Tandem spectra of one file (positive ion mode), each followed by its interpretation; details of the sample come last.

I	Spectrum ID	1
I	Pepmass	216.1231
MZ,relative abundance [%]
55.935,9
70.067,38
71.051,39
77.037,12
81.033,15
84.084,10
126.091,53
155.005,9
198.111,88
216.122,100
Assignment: Ion formula probably C10H18NO4+. This spectrum alone may not be enough to confirm it. Retention 1296 s.

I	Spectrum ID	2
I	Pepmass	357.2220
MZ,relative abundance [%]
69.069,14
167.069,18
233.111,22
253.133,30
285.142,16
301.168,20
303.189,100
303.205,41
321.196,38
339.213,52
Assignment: Neutral losses: H2O to 339.213, 3 H2O to 303.189. Fragments with one fitting formula: 69.069 C5H9+. Retention 1297 s.

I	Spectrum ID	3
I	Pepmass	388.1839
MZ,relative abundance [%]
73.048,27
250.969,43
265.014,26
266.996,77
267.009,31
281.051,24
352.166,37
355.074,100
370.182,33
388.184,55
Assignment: Reads as siloxane background ion. Estimated probability 0.95. Retention 1297 s.

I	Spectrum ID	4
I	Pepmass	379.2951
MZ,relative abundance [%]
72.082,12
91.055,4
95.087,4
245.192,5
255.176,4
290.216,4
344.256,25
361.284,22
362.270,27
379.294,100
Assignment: Neutral losses: NH3 to 362.270, H2O to 361.284. Assigned ions: 362.270 C22H36NO3+, 361.284 C22H37N2O2+, 344.256 C22H34NO2+, 91.055 C7H7+. C22H39N2O3+; most likely C22H38N2O3 as [M+H]+. No structure assigned. Estimated probability 0.78. Retention 1298 s.

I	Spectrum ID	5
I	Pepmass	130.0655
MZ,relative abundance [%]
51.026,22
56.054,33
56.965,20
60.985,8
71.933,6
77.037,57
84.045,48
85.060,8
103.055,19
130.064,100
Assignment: Neutral losses: HCN to 103.055. Assigned ions: 103.055 C8H7+, 77.037 C6H5+. The ion is C9H8N+. Retention 1299 s.

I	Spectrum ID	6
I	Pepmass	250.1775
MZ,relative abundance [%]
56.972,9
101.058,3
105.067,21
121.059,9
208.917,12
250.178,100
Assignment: Ion formula probably C13H25NNaO2+. Retention 1299 s.

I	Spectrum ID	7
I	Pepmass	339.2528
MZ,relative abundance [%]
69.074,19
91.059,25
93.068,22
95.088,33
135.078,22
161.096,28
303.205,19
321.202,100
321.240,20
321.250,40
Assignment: Ion formula probably C20H35O4+. Much of the strong signal is not assigned to this ion. Retention 1300 s.

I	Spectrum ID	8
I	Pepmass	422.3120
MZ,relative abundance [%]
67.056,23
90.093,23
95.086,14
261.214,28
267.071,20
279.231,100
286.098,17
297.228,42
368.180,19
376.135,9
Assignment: Fragments with one fitting formula: 95.086 C7H11+. Retention 1300 s.

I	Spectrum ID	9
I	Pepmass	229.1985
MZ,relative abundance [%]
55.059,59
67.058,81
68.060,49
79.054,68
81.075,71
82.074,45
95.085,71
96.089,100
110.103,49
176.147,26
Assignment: The ion is C13H26NO2+. What was isolated is the M+1 isotope of that ion. Retention 1302 s.

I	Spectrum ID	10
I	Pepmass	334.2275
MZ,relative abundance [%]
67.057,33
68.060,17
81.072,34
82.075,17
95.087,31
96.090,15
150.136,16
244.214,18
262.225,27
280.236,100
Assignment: Fragments with one fitting formula: 95.087 C7H11+. Retention 1303 s.

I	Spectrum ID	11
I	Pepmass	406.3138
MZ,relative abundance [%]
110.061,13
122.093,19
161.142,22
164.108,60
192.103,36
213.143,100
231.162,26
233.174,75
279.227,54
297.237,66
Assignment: Fragments with one fitting formula: 164.108 C10H14NO+. Retention 1303 s.

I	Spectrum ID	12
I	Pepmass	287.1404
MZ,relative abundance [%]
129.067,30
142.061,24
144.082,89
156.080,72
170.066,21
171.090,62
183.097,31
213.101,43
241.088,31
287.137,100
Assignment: Ion formula probably C16H19N2O3+. A better scan would help confirm this. Retention 1308 s.

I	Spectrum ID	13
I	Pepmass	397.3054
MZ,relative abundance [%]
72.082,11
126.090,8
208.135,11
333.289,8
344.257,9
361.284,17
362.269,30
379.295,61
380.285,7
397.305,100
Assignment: Neutral losses: H2O to 379.295, H2O + NH3 to 362.269, 2 H2O to 361.284, CH2O2 + H2O to 333.289. Ion formula probably C22H41N2O4+. This spectrum alone may not be enough to confirm it. Estimated probability 0.57. Retention 1309 s.

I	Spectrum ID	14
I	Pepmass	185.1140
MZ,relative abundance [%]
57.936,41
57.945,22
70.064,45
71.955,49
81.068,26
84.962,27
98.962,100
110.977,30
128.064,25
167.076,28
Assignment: No annotation. Retention 1309 s.

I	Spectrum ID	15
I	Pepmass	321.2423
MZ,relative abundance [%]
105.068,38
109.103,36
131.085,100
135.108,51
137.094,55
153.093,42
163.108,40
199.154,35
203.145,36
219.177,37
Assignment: Fragments with one fitting formula: 131.085 C10H11+. Retention 1310 s.

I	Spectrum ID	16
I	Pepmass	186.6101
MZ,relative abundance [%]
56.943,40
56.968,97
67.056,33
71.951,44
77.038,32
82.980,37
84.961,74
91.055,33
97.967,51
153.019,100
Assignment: Unknown. Retention 1312 s.

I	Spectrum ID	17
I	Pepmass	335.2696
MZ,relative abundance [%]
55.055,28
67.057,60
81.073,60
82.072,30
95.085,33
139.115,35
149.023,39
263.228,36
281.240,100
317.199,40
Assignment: Ion formula probably C18H37O5+. What was isolated is the M+2 isotope of that ion. Retention 1314 s.

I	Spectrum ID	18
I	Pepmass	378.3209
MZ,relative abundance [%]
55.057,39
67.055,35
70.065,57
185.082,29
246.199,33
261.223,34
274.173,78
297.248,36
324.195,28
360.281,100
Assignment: Fragments with one fitting formula: 70.065 C4H8N+, 67.055 C5H7+. Retention 1314 s.

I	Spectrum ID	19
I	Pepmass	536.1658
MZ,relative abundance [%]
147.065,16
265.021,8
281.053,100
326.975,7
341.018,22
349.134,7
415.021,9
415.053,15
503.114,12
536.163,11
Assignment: Reads as siloxane background ion. Estimated probability 0.95. Retention 1315 s.

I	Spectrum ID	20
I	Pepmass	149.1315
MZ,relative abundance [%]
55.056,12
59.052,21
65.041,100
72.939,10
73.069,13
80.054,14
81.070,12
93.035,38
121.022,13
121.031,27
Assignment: Neutral losses: C5H8 to 81.070. Ion formula probably C11H17+. This spectrum alone may not be enough to confirm it. Much of the strong signal is not assigned to this ion. Retention 1316 s.

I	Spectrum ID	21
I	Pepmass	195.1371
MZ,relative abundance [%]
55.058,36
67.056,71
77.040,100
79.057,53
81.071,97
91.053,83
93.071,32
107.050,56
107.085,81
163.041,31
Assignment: Ion formula probably C12H19O2+. This spectrum alone may not be enough to confirm it. Much of the strong signal is not assigned to this ion. Retention 1317 s.

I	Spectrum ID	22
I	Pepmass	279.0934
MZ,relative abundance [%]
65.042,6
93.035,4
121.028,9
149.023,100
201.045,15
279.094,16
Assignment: The ion is C18H16OP+. Much of the strong signal is not assigned to this ion. Retention 1317 s.

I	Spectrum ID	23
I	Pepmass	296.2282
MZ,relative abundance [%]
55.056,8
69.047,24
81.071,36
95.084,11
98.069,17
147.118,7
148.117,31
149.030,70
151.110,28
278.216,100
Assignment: Fragments with one fitting formula: 81.071 C6H9+. Retention 1317 s.

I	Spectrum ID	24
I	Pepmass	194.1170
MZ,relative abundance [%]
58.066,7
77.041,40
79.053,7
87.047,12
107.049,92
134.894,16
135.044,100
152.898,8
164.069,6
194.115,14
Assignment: Neutral losses: C3H9N to 135.044. The ion is C11H16NO2+. A better scan would help confirm this. Estimated probability 0.97. Retention 1318 s.
Chance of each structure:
- (4-carboxyphenyl)methyl-trimethylazanium, C[N+](C)(C)Cc1ccc(C(=O)O)cc1 as [M]+, p=13%
- 2-phenyl-2-(trimethylazaniumyl)acetate, C[N+](C)(C)C(C(=O)[O-])c1ccccc1 as [M+H]+, p=3%
- C[N+](C)(C)CC(=O)c1ccc(O)cc1 as [M]+ (in silico), p=3%
- something else, p=81%

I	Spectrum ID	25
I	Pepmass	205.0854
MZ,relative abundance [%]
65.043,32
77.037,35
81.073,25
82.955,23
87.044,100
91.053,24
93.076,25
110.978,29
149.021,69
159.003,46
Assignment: The ion is C12H13O3+. A better scan would help confirm this. Much of the strong signal is not assigned to this ion. Retention 1318 s.

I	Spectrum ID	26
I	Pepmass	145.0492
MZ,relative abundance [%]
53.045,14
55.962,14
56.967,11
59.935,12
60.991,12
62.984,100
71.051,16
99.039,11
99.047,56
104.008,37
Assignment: The ion is C6H9O4+. Much of the strong signal is not assigned to this ion. Retention 1319 s.

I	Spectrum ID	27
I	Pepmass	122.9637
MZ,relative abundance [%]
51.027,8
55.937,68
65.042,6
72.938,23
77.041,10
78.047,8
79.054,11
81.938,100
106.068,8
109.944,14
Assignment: Reads as inorganic or metal-containing ion. Estimated probability 0.80. Retention 1321 s.

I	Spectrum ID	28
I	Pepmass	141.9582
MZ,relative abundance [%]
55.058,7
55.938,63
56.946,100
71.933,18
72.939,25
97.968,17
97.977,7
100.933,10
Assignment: Reads as inorganic or metal-containing ion. Estimated probability 0.80. Retention 1321 s.

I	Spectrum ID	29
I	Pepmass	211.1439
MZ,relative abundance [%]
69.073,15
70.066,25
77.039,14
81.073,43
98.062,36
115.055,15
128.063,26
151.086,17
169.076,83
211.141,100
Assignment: Fragments with one fitting formula: 77.039 C6H5+, 70.066 C4H8N+. Retention 1321 s.

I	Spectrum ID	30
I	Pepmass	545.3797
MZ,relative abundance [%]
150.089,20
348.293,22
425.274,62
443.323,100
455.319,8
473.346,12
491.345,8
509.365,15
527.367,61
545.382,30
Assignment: Neutral losses: H2O to 527.367. Retention 1324 s.

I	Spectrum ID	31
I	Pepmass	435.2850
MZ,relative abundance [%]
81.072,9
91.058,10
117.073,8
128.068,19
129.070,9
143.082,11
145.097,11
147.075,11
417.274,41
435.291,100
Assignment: Neutral losses: H2O to 417.274. Retention 1325 s.

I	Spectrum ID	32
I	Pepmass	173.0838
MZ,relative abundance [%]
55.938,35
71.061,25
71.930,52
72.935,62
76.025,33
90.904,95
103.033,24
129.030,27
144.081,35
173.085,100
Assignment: Fragments with one fitting formula: 144.081 C10H10N+, 71.061 C3H7N2+. Retention 1325 s.

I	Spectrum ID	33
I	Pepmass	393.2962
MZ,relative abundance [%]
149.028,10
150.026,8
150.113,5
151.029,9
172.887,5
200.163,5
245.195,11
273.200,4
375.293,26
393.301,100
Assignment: Ion formula probably C22H42NaO4+. A better scan would help confirm this. Retention 1326 s.

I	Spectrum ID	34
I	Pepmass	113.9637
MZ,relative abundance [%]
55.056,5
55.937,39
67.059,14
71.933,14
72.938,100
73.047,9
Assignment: Reads as inorganic or metal-containing ion. Estimated probability 0.80. Retention 1326 s.

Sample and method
Source given for the study: vinegar
Acquired on: Agilent 5977B,  TripleTOF5600
Sample metadata: material: commercial vinegar
Dataset: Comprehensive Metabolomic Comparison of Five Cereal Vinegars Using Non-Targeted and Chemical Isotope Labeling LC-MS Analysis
Keywords: GC-MS, LC-MS
MassIVE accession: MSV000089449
